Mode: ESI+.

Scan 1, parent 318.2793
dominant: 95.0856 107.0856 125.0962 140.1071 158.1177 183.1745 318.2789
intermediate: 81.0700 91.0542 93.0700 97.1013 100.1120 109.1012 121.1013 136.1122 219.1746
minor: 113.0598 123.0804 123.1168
The ion is C21H36NO+. A better scan would help confirm this. RT = 9.1 min.
Peak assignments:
  318.2789 C21H36NO+ precursor
  219.1746 C15H23O+
  183.1745 C12H23O+
  140.1071 C8H14NO+
  136.1122 C9H14N+
  125.0962 C8H13O+
  109.1012 C8H13+
  107.0856 C8H11+
  100.1120 C6H14N+
  97.1013 C7H13+
  95.0856 C7H11+
  93.0700 C7H9+
  91.0542 C7H7+
  81.0700 C6H9+

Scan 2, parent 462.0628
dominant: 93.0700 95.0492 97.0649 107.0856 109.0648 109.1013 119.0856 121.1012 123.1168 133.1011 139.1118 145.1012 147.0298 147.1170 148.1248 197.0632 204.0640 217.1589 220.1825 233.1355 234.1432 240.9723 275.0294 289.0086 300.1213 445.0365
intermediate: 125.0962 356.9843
Mass differences fit NH3 to 445.0365. By mass alone: 147.1170 C11H15+, 145.1012 C11H13+, 139.1118 C9H15O+, 133.1011 C10H13+, 125.0962 C8H13O+, 123.1168 C9H15+, 119.0856 C9H11+, 109.1013 C8H13+, 109.0648 C7H9O+, 107.0856 C8H11+, 97.0649 C6H9O+, 95.0492 C6H7O+, 93.0700 C7H9+. RT = 9.1 min

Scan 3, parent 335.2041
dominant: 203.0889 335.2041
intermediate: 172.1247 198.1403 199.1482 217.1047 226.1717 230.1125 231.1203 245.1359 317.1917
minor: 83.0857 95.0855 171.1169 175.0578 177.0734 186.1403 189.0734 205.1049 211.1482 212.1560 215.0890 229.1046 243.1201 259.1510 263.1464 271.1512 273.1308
By mass alone: 171.1169 C13H15+, 95.0855 C7H11+, 83.0857 C6H11+. Formula candidates: C20H31O2S+ (score 0.23, explains 91%). RT = 9.2 min

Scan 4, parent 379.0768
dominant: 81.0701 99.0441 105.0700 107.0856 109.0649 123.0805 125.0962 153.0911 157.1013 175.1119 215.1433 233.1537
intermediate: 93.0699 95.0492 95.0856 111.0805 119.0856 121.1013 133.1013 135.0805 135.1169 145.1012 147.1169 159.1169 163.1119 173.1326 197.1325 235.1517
By mass alone: 173.1326 C13H17+, 163.1119 C11H15O+, 159.1169 C12H15+, 157.1013 C12H13+, 153.0911 C9H13O2+, 147.1169 C11H15+, 145.1012 C11H13+, 135.1169 C10H15+, 135.0805 C9H11O+, 133.1013 C10H13+, 125.0962 C8H13O+, 119.0856 C9H11+, 111.0805 C7H11O+, 109.0649 C7H9O+, 107.0856 C8H11+, 105.0700 C8H9+, 99.0441 C5H7O2+, 95.0856 C7H11+, 95.0492 C6H7O+, 93.0699 C7H9+, 81.0701 C6H9+. Formula candidates: C19H20ClO4S+ (score 0.11, explains 92%); C16H15N2O9+ (score 0.10, explains 84%). RT = 9.6 min

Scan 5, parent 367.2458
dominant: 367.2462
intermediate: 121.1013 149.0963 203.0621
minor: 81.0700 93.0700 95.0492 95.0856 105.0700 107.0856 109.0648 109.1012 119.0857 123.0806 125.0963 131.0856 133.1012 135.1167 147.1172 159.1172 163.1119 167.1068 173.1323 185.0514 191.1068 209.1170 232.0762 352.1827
Likely formula C19H36O5 ([M+Na]+, ion C19H36NaO5+). This ion alone may not settle the call. RT = 9.7 min.
Peak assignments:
  367.2462 C19H36NaO5+ precursor
  191.1068 C12H15O2+
  173.1323 C13H17+
  167.1068 C10H15O2+
  163.1119 C11H15O+
  159.1172 C12H15+
  149.0963 C10H13O+
  147.1172 C11H15+
  135.1167 C10H15+
  133.1012 C10H13+
  131.0856 C10H11+
  125.0963 C8H13O+
  119.0857 C9H11+
  109.1012 C8H13+
  109.0648 C7H9O+
  107.0856 C8H11+
  105.0700 C8H9+
  95.0856 C7H11+
  95.0492 C6H7O+
  93.0700 C7H9+
  81.0700 C6H9+

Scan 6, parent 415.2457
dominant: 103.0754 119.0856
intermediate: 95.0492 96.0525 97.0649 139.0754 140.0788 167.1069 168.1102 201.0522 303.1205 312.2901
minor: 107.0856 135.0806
[M+H]+ of C18H39O8P; probably bis(2-butoxyethyl) 2-(3-hydroxybutoxy)ethyl phosphate, CCCCOCCOP(=O)(OCCOCCCC)OCCOCCC(C)O or a near isomer. A better scan would help confirm this. RT = 9.7 min.
Peak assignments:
  303.1205 C10H24O8P+
  201.0522 C5H14O6P+
  167.1069 C10H15O2+
  139.0754 C8H11O2+
  135.0806 C9H11O+
  119.0856 C9H11+
  103.0754 C5H11O2+
  97.0649 C6H9O+
  95.0492 C6H7O+

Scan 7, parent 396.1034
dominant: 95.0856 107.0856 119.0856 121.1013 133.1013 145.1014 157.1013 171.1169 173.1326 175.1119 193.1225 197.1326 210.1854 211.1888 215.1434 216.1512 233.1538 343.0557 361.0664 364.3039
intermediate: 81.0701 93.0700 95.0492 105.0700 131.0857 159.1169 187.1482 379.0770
Mass differences fit NH3 to 379.0770, H2O + NH3 to 361.0664. By mass alone: 173.1326 C13H17+, 171.1169 C13H15+, 159.1169 C12H15+, 157.1013 C12H13+, 145.1014 C11H13+, 133.1013 C10H13+, 131.0857 C10H11+, 119.0856 C9H11+, 107.0856 C8H11+, 105.0700 C8H9+, 95.0856 C7H11+, 95.0492 C6H7O+, 93.0700 C7H9+, 81.0701 C6H9+. Formula candidates: C19H23ClNO4S+ (score 0.15, explains 87%). RT = 9.7 min

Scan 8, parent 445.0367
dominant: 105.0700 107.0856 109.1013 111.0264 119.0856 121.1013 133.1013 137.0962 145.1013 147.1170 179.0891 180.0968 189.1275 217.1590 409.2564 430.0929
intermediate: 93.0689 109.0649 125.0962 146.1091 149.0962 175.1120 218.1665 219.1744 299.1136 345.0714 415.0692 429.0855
By mass alone: 149.0962 C10H13O+, 147.1170 C11H15+, 145.1013 C11H13+, 137.0962 C9H13O+, 133.1013 C10H13+, 125.0962 C8H13O+, 119.0856 C9H11+, 109.1013 C8H13+, 109.0649 C7H9O+, 107.0856 C8H11+, 105.0700 C8H9+. RT = 9.8 min

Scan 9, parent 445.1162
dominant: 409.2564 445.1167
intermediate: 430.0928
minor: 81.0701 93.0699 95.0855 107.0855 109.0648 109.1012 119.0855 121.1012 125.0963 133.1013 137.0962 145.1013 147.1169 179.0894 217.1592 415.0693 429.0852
By mass alone: 109.1012 C8H13+, 107.0855 C8H11+. RT = 9.8 min

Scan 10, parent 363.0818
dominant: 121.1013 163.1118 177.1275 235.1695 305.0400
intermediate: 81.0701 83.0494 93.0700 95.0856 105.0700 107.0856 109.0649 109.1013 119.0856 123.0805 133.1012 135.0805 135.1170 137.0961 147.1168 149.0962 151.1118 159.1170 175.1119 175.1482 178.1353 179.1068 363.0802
By mass alone: 159.1170 C12H15+, 151.1118 C10H15O+, 149.0962 C10H13O+, 147.1168 C11H15+, 137.0961 C9H13O+, 135.1170 C10H15+, 135.0805 C9H11O+, 133.1012 C10H13+, 119.0856 C9H11+, 109.1013 C8H13+, 109.0649 C7H9O+, 107.0856 C8H11+, 105.0700 C8H9+, 95.0856 C7H11+, 93.0700 C7H9+, 83.0494 C5H7O+, 81.0701 C6H9+. RT = 9.9 min

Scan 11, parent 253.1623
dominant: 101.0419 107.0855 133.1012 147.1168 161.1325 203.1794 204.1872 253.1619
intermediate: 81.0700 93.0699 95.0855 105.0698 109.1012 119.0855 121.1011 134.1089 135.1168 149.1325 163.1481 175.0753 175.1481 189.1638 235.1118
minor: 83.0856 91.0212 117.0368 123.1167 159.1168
Ion formula probably C15H25OS+. RT = 9.9 min.
Peak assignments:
  253.1619 C15H25OS+ precursor
  204.1872 C15H24+•
  203.1794 C15H23+
  189.1638 C14H21+
  175.1481 C13H19+
  163.1481 C12H19+
  161.1325 C12H17+
  149.1325 C11H17+
  147.1168 C11H15+
  135.1168 C10H15+
  134.1089 C10H14+•
  133.1012 C10H13+
  123.1167 C9H15+
  119.0855 C9H11+
  109.1012 C8H13+
  107.0855 C8H11+
  105.0698 C8H9+
  101.0419 C5H9S+
  95.0855 C7H11+
  93.0699 C7H9+
  91.0212 C3H7OS+
  81.0700 C6H9+

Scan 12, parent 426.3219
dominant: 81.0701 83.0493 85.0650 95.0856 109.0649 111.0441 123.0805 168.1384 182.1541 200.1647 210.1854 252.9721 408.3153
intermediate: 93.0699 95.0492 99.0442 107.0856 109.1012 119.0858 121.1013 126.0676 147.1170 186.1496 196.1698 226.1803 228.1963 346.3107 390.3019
The ion is C24H44NO5+. RT = 9.9 min.
Peak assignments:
  346.3107 C23H40NO+
  228.1963 C13H26NO2+
  226.1803 C13H24NO2+
  210.1854 C13H24NO+
  200.1647 C11H22NO2+
  196.1698 C12H22NO+
  186.1496 C10H20NO2+
  182.1541 C11H20NO+
  168.1384 C10H18NO+
  147.1170 C11H15+
  119.0858 C9H11+
  111.0441 C6H7O2+
  109.1012 C8H13+
  109.0649 C7H9O+
  107.0856 C8H11+
  99.0442 C5H7O2+
  95.0856 C7H11+
  95.0492 C6H7O+
  93.0699 C7H9+
  85.0650 C5H9O+
  83.0493 C5H7O+
  81.0701 C6H9+

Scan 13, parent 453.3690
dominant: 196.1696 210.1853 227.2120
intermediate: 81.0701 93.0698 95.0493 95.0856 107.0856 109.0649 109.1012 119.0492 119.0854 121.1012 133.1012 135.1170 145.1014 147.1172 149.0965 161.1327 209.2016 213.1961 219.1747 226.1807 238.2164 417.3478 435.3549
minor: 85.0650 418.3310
Ion formula probably C26H49N2O4+. A better scan would help confirm this. RT = 9.9 min.
Peak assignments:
  418.3310 C26H44NO3+
  417.3478 C26H45N2O2+
  238.2164 C15H28NO+
  227.2120 C13H27N2O+
  226.1807 C13H24NO2+
  219.1747 C15H23O+
  213.1961 C12H25N2O+
  210.1853 C13H24NO+
  209.2016 C13H25N2+
  196.1696 C12H22NO+
  161.1327 C12H17+
  149.0965 C10H13O+
  147.1172 C11H15+
  145.1014 C11H13+
  135.1170 C10H15+
  133.1012 C10H13+
  119.0854 C9H11+
  119.0492 C8H7O+
  109.1012 C8H13+
  109.0649 C7H9O+
  107.0856 C8H11+
  95.0856 C7H11+
  95.0493 C6H7O+
  93.0698 C7H9+
  85.0650 C5H9O+
  81.0701 C6H9+

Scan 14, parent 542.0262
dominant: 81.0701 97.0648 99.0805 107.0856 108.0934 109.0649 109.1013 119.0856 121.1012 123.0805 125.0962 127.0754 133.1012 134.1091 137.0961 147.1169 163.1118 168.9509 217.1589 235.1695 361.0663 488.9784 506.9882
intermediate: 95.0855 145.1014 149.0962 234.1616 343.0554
Mass differences fit H2O + NH3 to 506.9882. By mass alone: 163.1118 C11H15O+, 149.0962 C10H13O+, 147.1169 C11H15+, 145.1014 C11H13+, 137.0961 C9H13O+, 133.1012 C10H13+, 127.0754 C7H11O2+, 125.0962 C8H13O+, 119.0856 C9H11+, 109.1013 C8H13+, 109.0649 C7H9O+, 107.0856 C8H11+, 99.0805 C6H11O+, 97.0648 C6H9O+, 95.0855 C7H11+, 81.0701 C6H9+. RT = 9.9 min

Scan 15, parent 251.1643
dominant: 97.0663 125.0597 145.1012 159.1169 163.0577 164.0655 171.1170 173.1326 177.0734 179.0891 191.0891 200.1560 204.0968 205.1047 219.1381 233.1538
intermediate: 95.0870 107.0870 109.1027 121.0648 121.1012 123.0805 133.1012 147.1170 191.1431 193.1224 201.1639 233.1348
Likely formula C15H22O3 ([M+H]+, ion C15H23O3+). RT = 9.9 min

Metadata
Source given for the study: environmental samples
Instrument: Q Exactive
Study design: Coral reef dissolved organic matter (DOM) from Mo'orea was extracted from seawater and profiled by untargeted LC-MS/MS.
Material: seawater DOM (PPL extract)
Method: Q Exactive LC-MS/MS, PPL extract
Setting: coral reef, Mo'orea
Data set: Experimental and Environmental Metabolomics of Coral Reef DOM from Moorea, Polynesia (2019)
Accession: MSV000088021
